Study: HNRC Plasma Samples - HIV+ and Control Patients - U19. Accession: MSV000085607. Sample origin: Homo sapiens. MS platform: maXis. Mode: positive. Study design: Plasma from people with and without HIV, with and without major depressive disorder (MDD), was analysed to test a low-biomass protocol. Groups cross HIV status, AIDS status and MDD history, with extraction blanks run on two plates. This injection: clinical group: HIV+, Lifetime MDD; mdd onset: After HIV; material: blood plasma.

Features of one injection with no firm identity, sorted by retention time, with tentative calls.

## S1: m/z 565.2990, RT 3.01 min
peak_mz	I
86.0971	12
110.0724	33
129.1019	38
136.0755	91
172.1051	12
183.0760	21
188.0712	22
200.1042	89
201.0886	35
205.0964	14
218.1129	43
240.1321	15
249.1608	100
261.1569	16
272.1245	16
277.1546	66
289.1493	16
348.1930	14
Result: Small ions: 136.0755 C8H10NO+. Often a marker: 136.0755 (tyrosine immonium); isomers are possible.

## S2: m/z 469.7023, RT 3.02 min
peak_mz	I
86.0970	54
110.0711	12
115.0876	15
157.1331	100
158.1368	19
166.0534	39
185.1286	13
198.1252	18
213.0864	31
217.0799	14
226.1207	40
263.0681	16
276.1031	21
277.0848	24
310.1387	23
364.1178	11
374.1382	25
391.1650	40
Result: Small ions: 110.0711 C5H8N3+, 86.0970 C5H12N+. Often a marker: 86.0970 (leucine or isoleucine immonium); isomers are possible.

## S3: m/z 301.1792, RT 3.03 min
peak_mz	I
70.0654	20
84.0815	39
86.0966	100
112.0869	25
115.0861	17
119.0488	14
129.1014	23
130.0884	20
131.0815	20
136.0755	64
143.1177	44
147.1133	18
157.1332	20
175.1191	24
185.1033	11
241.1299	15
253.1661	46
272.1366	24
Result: Small ions: 143.1177 C7H15N2O+, 136.0755 C8H10NO+, 119.0488 C8H7O+, 112.0869 C5H10N3+, 86.0966 C5H12N+, 70.0654 C4H8N+. Often a marker: 136.0755 (tyrosine immonium), 86.0966 (leucine or isoleucine immonium), 70.0654 (proline immonium); isomers are possible.

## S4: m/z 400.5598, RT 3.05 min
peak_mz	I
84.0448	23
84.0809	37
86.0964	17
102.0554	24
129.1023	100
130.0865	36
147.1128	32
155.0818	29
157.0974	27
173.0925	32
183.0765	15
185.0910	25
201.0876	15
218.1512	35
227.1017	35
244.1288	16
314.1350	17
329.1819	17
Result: Small ions: 173.0925 C7H13N2O3+, 157.0974 C7H13N2O2+, 155.0818 C7H11N2O2+, 147.1128 C6H15N2O2+, 130.0865 C6H12NO2+, 129.1023 C6H13N2O+, 102.0554 C4H8NO2+, 86.0964 C5H12N+, 84.0809 C5H10N+, 84.0448 C4H6NO+. Often a marker: 86.0964 (leucine or isoleucine immonium), 84.0809 (lysine or pipecolate immonium), 84.0448 (glutamate or glutamine fragment); isomers are possible.

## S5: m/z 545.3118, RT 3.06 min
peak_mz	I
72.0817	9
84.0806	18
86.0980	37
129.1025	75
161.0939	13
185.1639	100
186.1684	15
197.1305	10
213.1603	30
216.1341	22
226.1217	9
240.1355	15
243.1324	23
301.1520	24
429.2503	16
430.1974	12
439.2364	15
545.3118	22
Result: Small ions: 129.1025 C6H13N2O+, 84.0806 C5H10N+. Often a marker: 84.0806 (lysine or pipecolate immonium); isomers are possible.

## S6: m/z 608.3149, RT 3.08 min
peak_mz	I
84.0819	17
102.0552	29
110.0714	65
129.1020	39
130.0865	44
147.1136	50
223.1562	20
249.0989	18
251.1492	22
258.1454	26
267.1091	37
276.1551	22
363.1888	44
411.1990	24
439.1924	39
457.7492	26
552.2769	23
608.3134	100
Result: Small ions: 130.0865 C6H12NO2+, 129.1020 C6H13N2O+, 110.0714 C5H8N3+, 102.0552 C4H8NO2+. Often a marker: 110.0714 (histidine immonium); isomers are possible.

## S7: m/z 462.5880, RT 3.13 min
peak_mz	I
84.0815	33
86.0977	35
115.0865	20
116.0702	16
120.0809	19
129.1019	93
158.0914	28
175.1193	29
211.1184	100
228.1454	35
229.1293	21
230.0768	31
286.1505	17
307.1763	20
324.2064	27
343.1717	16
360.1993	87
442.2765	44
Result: Small ions: 129.1019 C6H13N2O+, 120.0809 C8H10N+, 116.0702 C5H10NO2+, 115.0865 C5H11N2O+. Often a marker: 120.0809 (phenylalanine immonium); isomers are possible.

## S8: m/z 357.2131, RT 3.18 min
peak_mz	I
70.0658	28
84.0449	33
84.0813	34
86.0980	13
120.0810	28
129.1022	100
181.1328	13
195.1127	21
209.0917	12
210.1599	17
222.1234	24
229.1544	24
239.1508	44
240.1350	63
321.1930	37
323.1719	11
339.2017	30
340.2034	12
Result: Best ion formula, uncertain: C16H29N4O5+. This spectrum alone may not be enough to confirm it.
Candidates, with the chance of each: PyroGlu-Val-Lys, CC(C)C(NC(=O)C1CCC(=O)N1)C(=O)NC(CCCCN)C(=O)O as [M+H]+ 0.27; glutamylvalyllysine, CC(C)C(NC(=O)C(N)CCC(=O)O)C(=O)NC(CCCCN)C(=O)O as [M+H-H2O]+ 0.05; not listed 0.68
Assigned peaks: 323.1719 C15H23N4O4+ (loss of CH6O); 321.1930 C16H25N4O3+ (loss of 2 H2O); 240.1350 C11H18N3O3+; 239.1508 C11H19N4O2+; 229.1544 C11H21N2O3+; 222.1234 C11H16N3O2+; 210.1599 C11H20N3O+; 209.0917 C10H13N2O3+; 195.1127 C10H15N2O2+; 181.1328 C10H17N2O+; 129.1022 C6H13N2O+; 120.0810 C8H10N+; 84.0813 C5H10N+; 84.0449 C4H6NO+; 70.0658 C4H8N+

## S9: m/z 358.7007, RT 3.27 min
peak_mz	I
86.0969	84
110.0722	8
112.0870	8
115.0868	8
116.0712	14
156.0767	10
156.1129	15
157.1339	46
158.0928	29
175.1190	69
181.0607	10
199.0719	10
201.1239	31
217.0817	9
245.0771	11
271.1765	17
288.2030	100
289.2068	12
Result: Small ions: 158.0928 C6H12N3O2+, 157.1339 C8H17N2O+, 156.1129 C7H14N3O+, 156.0767 C6H10N3O2+, 116.0712 C5H10NO2+, 115.0868 C5H11N2O+, 112.0870 C5H10N3+, 86.0969 C5H12N+. Often a marker: 86.0969 (leucine or isoleucine immonium); isomers are possible.

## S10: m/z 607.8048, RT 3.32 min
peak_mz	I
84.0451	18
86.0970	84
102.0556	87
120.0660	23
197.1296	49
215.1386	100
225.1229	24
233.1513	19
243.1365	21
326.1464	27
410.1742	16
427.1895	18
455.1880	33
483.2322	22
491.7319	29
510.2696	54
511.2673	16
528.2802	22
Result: Small ions: 120.0660 C4H10NO3+, 102.0556 C4H8NO2+, 86.0970 C5H12N+. Often a marker: 86.0970 (leucine or isoleucine immonium); isomers are possible.

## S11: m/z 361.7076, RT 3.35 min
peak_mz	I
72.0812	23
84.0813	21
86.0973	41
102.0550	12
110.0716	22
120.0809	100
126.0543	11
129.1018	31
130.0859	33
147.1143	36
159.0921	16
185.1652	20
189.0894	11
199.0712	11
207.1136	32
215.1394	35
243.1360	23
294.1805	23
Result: Small ions: 159.0921 C10H11N2+, 120.0809 C8H10N+, 110.0716 C5H8N3+, 102.0550 C4H8NO2+, 84.0813 C5H10N+, 72.0812 C4H10N+. Often a marker: 159.0921 (tryptophan immonium), 120.0809 (phenylalanine immonium), 110.0716 (histidine immonium); isomers are possible.

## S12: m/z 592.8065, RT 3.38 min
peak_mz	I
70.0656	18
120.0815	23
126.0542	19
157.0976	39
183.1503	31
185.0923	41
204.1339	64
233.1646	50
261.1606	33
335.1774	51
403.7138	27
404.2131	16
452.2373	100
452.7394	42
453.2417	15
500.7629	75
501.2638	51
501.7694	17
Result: Small ions: 157.0976 C7H13N2O2+, 70.0656 C4H8N+. Often a marker: 70.0656 (proline immonium); isomers are possible.

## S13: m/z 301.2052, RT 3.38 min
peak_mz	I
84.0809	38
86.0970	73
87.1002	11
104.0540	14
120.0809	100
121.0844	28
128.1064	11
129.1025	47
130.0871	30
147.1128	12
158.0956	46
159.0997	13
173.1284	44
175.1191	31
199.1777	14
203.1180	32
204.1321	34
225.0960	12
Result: Small ions: 129.1025 C6H13N2O+, 86.0970 C5H12N+, 84.0809 C5H10N+. Often a marker: 86.0970 (leucine or isoleucine immonium), 84.0809 (lysine or pipecolate immonium); isomers are possible.

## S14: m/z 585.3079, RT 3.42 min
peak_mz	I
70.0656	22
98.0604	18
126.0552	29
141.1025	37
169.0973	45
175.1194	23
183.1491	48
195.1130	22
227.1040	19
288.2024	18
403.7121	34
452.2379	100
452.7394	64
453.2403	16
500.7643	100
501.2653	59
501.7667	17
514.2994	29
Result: Small ions: 169.0973 C8H13N2O2+, 141.1025 C7H13N2O+, 126.0552 C6H8NO2+, 98.0604 C5H8NO+, 70.0656 C4H8N+. Often a marker: 70.0656 (proline immonium); isomers are possible.

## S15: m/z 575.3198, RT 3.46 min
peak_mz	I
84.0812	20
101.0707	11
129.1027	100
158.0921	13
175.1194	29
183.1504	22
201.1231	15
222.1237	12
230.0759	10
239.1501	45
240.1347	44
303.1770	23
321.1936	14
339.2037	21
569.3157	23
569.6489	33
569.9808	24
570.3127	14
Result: Small ions: 158.0921 C6H12N3O2+, 129.1027 C6H13N2O+, 101.0707 C4H9N2O+, 84.0812 C5H10N+. Often a marker: 84.0812 (lysine or pipecolate immonium); isomers are possible.

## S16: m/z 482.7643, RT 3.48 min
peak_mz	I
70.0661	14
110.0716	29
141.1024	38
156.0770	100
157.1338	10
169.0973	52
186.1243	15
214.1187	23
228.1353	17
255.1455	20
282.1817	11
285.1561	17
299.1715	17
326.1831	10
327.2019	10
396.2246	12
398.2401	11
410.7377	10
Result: Small ions: 169.0973 C8H13N2O2+, 157.1338 C8H17N2O+, 156.0770 C6H10N3O2+, 141.1024 C7H13N2O+, 110.0716 C5H8N3+. Often a marker: 110.0716 (histidine immonium); isomers are possible.

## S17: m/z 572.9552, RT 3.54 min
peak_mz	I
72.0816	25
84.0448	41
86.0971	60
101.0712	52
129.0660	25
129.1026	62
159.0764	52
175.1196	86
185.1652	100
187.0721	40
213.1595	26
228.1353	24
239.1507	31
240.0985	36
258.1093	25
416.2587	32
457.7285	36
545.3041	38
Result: Small ions: 159.0764 C6H11N2O3+, 129.1026 C6H13N2O+, 129.0660 C5H9N2O2+, 101.0712 C4H9N2O+, 84.0448 C4H6NO+. Often a marker: 84.0448 (glutamate or glutamine fragment); isomers are possible.

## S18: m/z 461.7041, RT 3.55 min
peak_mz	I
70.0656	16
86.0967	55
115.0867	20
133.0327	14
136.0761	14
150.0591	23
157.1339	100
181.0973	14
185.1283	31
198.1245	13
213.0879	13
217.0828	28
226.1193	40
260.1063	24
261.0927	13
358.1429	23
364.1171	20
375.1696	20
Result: Small ions: 157.1339 C8H17N2O+, 136.0761 C8H10NO+, 115.0867 C5H11N2O+, 86.0967 C5H12N+, 70.0656 C4H8N+. Often a marker: 86.0967 (leucine or isoleucine immonium), 70.0656 (proline immonium); isomers are possible.

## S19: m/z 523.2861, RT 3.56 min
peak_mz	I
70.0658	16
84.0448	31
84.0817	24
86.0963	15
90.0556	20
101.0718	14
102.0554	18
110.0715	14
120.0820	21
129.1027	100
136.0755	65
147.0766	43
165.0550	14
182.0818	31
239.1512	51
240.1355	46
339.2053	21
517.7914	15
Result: Ranked ion formulas (unconfirmed): C23H43N2O11+ (80% of fragment height). Small ions: 147.0766 C5H11N2O3+, 136.0755 C8H10NO+, 129.1027 C6H13N2O+, 110.0715 C5H8N3+, 102.0554 C4H8NO2+, 90.0556 C3H8NO2+, 86.0963 C5H12N+, 84.0448 C4H6NO+, 70.0658 C4H8N+. Often a marker: 136.0755 (tyrosine immonium), 84.0448 (glutamate or glutamine fragment), 70.0658 (proline immonium); isomers are possible.

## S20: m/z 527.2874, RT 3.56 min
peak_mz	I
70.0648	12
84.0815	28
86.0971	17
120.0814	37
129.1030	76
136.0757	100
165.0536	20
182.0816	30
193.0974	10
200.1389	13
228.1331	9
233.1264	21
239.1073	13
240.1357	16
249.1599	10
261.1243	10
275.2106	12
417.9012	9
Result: Small ions: 136.0757 C8H10NO+, 120.0814 C8H10N+, 86.0971 C5H12N+, 70.0648 C4H8N+. Often a marker: 136.0757 (tyrosine immonium), 120.0814 (phenylalanine immonium), 86.0971 (leucine or isoleucine immonium); isomers are possible.

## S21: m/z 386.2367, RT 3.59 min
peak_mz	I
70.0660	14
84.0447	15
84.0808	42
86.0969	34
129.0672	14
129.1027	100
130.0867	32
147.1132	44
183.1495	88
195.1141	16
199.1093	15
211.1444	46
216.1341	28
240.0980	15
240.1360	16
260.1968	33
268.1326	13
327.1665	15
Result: Small ions: 147.1132 C6H15N2O2+, 130.0867 C6H12NO2+, 129.1027 C6H13N2O+, 86.0969 C5H12N+, 84.0808 C5H10N+, 84.0447 C4H6NO+. Often a marker: 86.0969 (leucine or isoleucine immonium), 84.0808 (lysine or pipecolate immonium), 84.0447 (glutamate or glutamine fragment); isomers are possible.

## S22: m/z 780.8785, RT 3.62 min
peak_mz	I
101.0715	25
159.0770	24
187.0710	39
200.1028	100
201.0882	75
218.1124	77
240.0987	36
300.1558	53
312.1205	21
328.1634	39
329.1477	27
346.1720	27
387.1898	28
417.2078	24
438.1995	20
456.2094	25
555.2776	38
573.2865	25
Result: Small ions: 159.0770 C6H11N2O3+, 101.0715 C4H9N2O+.

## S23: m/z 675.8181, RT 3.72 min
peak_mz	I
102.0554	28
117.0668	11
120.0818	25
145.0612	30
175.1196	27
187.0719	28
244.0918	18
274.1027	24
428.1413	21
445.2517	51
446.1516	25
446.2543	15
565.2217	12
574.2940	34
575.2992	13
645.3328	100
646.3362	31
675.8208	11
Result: Small ions: 145.0612 C5H9N2O3+, 102.0554 C4H8NO2+.

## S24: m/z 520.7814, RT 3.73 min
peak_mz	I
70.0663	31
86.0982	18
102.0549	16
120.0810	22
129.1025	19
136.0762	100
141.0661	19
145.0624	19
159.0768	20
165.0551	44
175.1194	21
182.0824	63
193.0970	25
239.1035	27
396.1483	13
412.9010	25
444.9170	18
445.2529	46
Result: Small ions: 159.0768 C6H11N2O3+, 141.0661 C6H9N2O2+, 136.0762 C8H10NO+, 129.1025 C6H13N2O+, 120.0810 C8H10N+, 102.0549 C4H8NO2+. Often a marker: 136.0762 (tyrosine immonium), 120.0810 (phenylalanine immonium); isomers are possible.

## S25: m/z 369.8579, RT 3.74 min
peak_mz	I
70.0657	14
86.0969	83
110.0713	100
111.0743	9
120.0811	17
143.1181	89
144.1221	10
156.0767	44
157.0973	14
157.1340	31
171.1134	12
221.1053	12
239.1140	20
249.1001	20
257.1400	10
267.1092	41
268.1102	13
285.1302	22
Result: Small ions: 157.1340 C8H17N2O+, 157.0973 C7H13N2O2+, 156.0767 C6H10N3O2+, 143.1181 C7H15N2O+, 120.0811 C8H10N+, 110.0713 C5H8N3+, 86.0969 C5H12N+, 70.0657 C4H8N+. Often a marker: 120.0811 (phenylalanine immonium), 110.0713 (histidine immonium), 86.0969 (leucine or isoleucine immonium); isomers are possible.
